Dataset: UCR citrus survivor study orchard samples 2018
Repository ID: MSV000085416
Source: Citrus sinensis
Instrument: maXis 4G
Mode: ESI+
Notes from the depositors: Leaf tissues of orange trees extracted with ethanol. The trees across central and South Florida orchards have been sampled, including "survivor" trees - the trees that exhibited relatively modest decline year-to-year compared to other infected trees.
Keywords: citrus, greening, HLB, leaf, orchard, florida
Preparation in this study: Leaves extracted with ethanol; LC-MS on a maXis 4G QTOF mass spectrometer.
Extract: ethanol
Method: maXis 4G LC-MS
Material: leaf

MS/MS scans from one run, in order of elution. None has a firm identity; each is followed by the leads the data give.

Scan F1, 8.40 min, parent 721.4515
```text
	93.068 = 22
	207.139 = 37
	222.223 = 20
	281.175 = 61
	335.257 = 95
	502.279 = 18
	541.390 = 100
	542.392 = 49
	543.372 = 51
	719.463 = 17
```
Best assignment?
Precursor loses C6H12O6 to 541.390.

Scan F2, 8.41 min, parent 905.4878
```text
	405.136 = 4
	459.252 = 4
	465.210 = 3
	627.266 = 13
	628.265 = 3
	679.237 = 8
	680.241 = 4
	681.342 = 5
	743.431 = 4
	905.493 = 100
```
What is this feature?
Precursor loses C6H10O5 to 743.431.

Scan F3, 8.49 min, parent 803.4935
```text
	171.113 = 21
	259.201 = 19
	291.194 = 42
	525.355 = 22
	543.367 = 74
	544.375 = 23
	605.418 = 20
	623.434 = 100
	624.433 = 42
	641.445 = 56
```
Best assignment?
Unknown.

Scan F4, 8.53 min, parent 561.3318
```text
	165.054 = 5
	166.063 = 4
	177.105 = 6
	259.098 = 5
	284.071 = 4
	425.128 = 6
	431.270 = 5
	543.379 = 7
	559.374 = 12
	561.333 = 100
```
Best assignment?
Unassigned.

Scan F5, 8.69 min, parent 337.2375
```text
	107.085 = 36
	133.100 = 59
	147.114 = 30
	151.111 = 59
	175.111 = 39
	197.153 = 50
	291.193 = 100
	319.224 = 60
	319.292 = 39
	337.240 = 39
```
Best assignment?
Fragment formulas: 319.224 C20H31O3+, 291.193 C18H27O3+, 133.100 C10H13+. Ion formula C20H33O4+; adduct and structure open.

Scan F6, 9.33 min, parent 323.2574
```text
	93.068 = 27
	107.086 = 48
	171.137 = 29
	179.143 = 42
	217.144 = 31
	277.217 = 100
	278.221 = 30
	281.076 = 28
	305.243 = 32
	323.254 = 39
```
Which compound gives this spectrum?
Peaks explained: 179.143 C12H19O+, 171.137 C10H19O2+, 107.086 C8H11+. Likely formula C20H34O3 ([M+H]+, ion C20H35O3+).

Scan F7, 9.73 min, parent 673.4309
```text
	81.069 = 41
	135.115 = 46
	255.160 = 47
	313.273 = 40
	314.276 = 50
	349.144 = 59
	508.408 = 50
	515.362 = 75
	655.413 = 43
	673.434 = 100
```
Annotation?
Small ions: 81.069 C6H9+.

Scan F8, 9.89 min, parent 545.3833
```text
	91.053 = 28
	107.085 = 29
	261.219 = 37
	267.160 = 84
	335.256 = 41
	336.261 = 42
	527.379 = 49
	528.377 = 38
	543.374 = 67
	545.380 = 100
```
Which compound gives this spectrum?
Small ions: 107.085 C8H11+, 91.053 C7H7+.

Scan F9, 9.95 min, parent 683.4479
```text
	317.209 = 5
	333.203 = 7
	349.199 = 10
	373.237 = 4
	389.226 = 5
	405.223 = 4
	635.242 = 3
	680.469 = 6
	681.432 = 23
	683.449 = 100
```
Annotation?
Fragments: 405.223 C21H34NaO6+, 373.237 C23H33O4+, 349.199 C20H29O5+. Ion formula probably C39H64NaO8+.

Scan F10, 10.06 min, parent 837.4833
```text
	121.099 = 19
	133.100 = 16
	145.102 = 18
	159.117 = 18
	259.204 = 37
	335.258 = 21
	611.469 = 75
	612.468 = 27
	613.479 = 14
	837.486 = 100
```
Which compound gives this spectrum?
Small ions: 159.117 C12H15+, 133.100 C10H13+.

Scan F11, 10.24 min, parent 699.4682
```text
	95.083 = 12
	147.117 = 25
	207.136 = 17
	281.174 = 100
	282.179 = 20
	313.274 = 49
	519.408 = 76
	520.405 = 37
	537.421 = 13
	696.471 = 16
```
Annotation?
Small ions: 147.117 C11H15+.

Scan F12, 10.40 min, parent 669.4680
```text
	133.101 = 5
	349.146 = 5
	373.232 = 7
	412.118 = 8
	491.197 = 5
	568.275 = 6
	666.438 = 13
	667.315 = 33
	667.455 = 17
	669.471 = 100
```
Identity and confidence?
Small ions: 133.101 C10H13+.

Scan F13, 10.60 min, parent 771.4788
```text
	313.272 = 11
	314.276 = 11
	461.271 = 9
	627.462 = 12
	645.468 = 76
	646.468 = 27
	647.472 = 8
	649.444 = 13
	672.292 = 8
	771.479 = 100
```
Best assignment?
Not annotated.

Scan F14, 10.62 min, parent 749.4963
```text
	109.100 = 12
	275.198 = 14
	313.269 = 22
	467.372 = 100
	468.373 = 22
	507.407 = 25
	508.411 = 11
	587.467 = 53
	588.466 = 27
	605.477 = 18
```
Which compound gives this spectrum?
Small ions: 109.100 C8H13+.

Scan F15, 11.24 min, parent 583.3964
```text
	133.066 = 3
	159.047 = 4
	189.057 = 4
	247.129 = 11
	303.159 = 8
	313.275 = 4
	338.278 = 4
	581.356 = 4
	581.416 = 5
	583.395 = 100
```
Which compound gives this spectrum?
No annotation.

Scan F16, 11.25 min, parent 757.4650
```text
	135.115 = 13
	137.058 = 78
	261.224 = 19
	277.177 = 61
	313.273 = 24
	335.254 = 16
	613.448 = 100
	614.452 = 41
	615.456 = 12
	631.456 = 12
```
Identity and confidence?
Not annotated.

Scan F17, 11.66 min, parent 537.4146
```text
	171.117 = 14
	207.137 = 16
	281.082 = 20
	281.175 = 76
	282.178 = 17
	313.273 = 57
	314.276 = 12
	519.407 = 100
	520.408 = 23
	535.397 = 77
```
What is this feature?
Ion formula probably C32H57O6+. This scan alone may not settle the call.

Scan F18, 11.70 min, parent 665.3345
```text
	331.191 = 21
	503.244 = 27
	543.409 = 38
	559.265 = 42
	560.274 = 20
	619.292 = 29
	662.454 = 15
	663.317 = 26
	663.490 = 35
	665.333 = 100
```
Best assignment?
Precursor loses C2H6O to 619.292.

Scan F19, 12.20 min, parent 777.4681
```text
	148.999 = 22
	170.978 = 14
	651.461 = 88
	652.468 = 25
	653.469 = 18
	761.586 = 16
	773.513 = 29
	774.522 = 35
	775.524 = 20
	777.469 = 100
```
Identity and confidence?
Not annotated.

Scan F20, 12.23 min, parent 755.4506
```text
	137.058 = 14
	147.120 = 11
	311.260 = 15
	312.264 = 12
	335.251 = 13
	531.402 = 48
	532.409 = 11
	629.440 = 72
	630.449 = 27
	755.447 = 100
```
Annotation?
Unknown.

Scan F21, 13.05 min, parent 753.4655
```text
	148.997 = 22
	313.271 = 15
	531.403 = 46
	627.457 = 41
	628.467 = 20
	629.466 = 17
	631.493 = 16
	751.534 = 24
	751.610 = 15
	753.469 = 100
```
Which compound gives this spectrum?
Not annotated.

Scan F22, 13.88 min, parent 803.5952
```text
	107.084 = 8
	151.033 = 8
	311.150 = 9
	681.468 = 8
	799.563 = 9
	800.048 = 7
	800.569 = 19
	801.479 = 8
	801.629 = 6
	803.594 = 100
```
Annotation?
Small ions: 107.084 C8H11+.

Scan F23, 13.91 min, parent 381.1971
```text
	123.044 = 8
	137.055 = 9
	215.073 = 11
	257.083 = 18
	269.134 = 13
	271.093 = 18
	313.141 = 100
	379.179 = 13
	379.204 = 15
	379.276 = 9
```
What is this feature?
Small ions: 123.044 C7H7O2+.

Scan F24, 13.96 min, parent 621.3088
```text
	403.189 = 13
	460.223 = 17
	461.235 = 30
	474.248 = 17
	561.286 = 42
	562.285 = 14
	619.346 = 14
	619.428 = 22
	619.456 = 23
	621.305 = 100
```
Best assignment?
Precursor loses C2H4O2 to 561.286.

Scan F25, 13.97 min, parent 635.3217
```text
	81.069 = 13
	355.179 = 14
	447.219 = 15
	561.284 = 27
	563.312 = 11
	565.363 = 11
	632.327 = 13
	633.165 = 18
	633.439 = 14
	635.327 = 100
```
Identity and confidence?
Small ions: 81.069 C6H9+.

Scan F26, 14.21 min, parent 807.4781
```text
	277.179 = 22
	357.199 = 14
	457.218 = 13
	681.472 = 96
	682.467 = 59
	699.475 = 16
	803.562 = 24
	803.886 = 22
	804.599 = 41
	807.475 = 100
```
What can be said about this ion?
No confident match or formula.

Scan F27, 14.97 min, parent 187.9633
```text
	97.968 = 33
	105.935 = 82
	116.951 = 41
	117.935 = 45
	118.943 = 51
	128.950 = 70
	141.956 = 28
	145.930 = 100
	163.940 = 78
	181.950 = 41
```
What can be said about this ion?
Likely inorganic or metal-containing ion. Confidence 0.65.
